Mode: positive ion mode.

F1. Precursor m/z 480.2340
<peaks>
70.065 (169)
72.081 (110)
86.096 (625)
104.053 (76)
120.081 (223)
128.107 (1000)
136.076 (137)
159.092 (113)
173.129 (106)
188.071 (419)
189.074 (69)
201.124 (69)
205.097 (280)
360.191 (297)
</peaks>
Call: Main product ions: 360.191 C19H26N3O4+, 188.071 C11H10NO2+, 128.107 C7H14NO+, 86.096 C5H12N+. C23H34N3O8+; most likely C23H33N3O8 as [M+H]+. No structure assigned. (p = 0.80). Retention time: 180 s.

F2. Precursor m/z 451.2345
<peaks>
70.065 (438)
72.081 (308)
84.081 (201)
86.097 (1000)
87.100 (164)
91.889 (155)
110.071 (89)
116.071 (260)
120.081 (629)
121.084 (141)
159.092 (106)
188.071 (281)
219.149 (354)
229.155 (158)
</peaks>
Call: By mass alone: 120.081 C8H10N+, 86.097 C5H12N+, 70.065 C4H8N+. Possible markers: 120.081 (phenylalanine immonium), 86.097 (leucine or isoleucine immonium), 70.065 (proline immonium). Tentative formulas, best first: C25H31N4O4+ (score 0.20, explains 89%). Retention time: 187 s.

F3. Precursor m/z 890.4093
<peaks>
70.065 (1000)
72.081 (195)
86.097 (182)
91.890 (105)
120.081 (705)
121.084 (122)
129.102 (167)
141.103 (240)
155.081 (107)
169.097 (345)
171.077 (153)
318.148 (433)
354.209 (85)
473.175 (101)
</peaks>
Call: By mass alone: 169.097 C8H13N2O2+, 120.081 C8H10N+, 70.065 C4H8N+. Possible markers: 120.081 (phenylalanine immonium), 70.065 (proline immonium). Retention time: 189 s.

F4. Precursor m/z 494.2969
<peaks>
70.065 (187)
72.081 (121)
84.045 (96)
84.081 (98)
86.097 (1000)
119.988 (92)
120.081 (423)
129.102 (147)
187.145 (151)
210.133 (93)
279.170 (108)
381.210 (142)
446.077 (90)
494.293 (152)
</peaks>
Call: C22H41N5NaO6+; most likely C22H41N5O6 as [M+Na]+. No structure assigned. Another ion of the same compound would help confirm this. (p = 0.73). Retention time: 190 s.

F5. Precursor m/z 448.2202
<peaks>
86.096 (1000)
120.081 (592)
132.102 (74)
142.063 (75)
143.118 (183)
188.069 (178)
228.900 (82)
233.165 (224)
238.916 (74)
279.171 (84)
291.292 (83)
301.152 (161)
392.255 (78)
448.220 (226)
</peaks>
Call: Main product ions: 120.081 C8H10N+, 86.096 C5H12N+. Tentative composition C24H31N3NaO4+. (p = 0.58). Retention time: 193 s.
Possible structures for C24H31N3O4 [M+Na]+ (probability): 0.21 Leu-Phe-Phe, CC(C)CC(N)C(=O)NC(Cc1ccccc1)C(=O)NC(Cc1ccccc1)C(=O)O; 0.79 not listed

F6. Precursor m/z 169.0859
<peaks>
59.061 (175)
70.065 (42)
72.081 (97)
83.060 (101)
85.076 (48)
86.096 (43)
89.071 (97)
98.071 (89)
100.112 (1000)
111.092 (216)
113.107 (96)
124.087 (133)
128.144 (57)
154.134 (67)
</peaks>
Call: Tentative composition C9H13O3+. The call may need more than this one scan. Some main peaks are unassigned, so the spectrum may be mixed. Retention time: 434 s.

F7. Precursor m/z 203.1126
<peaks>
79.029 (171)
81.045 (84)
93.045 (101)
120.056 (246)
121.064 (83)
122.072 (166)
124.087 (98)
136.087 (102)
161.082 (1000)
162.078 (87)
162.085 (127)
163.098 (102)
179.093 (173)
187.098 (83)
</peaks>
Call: Tentative composition C10H12N5+. The selected precursor is its M+1 isotope peak. (p = 0.89). Retention time: 492 s.

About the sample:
Source: Bacteroides dorei
Mass spectrometer: Q Exactive
Preparation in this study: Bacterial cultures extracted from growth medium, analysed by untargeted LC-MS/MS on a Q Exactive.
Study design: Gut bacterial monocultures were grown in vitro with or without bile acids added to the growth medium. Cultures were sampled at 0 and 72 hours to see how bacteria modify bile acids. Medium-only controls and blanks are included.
Run details: time: 0 h; material: bacterial culture; strain: G000156075 | Phocaeicola dorei DSM 17855; treatment: no bile acids (control)
Study: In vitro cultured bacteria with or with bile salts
